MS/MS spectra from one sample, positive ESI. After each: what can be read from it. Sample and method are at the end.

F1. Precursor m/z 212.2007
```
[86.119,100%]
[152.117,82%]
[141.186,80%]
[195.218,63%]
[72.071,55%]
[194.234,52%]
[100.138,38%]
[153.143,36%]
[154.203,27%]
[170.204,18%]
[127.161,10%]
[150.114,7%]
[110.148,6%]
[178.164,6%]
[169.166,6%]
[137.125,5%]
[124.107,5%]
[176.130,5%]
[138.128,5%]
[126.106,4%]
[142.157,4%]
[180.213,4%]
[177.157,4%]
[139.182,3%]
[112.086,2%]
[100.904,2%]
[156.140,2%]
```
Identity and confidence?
Tentative composition C13H26NO+. This scan alone may not settle the call. Some main peaks are unassigned, so the spectrum may be mixed. Observed at 4660 s.

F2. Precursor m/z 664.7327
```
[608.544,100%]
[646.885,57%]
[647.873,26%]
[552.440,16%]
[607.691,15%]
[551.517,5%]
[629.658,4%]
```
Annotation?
Likely inorganic or metal-containing ion. This scan alone may not settle the call. Estimated probability 0.74. Observed at 4706 s.

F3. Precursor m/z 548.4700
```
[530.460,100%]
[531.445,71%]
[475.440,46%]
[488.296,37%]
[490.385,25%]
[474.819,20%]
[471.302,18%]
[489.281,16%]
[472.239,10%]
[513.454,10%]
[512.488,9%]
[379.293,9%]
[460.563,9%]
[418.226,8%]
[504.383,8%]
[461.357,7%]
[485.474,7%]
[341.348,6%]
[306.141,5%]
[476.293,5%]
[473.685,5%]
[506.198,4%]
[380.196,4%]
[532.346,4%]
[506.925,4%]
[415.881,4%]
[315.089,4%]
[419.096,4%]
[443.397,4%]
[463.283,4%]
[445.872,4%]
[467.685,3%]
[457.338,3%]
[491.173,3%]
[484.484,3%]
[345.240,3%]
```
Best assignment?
Tentative composition C34H62NO4+. This scan alone may not settle the call. Estimated probability 0.71. Observed at 4687 s.
Peak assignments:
  490.385 = C30H52NO4+ loss of C4H10
  530.460 = C34H60NO3+ loss of H2O
  531.445 = C34H59O4+ loss of NH3

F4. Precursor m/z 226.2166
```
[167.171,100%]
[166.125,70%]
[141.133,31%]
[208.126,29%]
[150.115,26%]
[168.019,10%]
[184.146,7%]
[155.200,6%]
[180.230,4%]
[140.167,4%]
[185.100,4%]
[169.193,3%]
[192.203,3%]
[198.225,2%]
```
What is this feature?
Tentative composition C14H28NO+. This scan alone may not settle the call. Some main peaks are unassigned, so the spectrum may be mixed. Observed at 4699 s.

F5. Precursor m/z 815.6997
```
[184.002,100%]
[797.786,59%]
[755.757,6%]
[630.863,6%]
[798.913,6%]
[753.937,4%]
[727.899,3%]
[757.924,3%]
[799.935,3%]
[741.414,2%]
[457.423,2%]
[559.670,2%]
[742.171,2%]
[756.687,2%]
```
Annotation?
Tentative composition C47H96N2O6P+. This scan alone may not settle the call. Observed at 4677 s.

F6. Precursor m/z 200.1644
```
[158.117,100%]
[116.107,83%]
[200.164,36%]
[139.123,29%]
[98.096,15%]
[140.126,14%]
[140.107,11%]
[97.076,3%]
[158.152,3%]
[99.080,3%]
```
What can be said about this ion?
Likely formula C11H21NO2 ([M+H]+, ion C11H22NO2+). Estimated probability 0.74. Observed at 4666 s.
Peak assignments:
  98.096 = C6H12N+
  116.107 = C6H14NO+ loss of C5H8O
  140.107 = C8H14NO+ loss of C3H8O
  158.117 = C8H16NO2+ loss of C3H6
  200.164 = C11H22NO2+ precursor

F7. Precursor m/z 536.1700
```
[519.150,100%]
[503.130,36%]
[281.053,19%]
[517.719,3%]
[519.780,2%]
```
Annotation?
Likely siloxane background ion. This scan alone may not settle the call. Estimated probability 0.93. Observed at 4651 s.

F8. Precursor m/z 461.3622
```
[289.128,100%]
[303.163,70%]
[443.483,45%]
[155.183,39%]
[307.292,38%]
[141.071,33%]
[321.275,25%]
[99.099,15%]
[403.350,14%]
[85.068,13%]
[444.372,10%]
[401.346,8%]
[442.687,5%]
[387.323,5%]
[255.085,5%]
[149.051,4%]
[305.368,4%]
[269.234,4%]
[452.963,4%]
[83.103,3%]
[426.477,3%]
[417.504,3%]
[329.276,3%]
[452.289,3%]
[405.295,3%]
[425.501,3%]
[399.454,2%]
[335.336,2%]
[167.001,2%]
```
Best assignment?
Composition C29H49O4+; not identified further. This scan alone may not settle the call. Some main peaks are unassigned, so the spectrum may be mixed. Observed at 4662 s.

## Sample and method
Organism: Homo sapiens
Instrument: LTQ Orbitrap Velos
Study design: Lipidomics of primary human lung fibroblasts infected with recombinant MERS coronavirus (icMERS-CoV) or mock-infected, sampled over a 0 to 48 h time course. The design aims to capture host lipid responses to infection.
Run details: treatment: icMERS-CoV infection; material: primary lung fibroblasts; time: 12 h; method: lipidomics LC-MS/MS, HSST3 column, positive mode
Title: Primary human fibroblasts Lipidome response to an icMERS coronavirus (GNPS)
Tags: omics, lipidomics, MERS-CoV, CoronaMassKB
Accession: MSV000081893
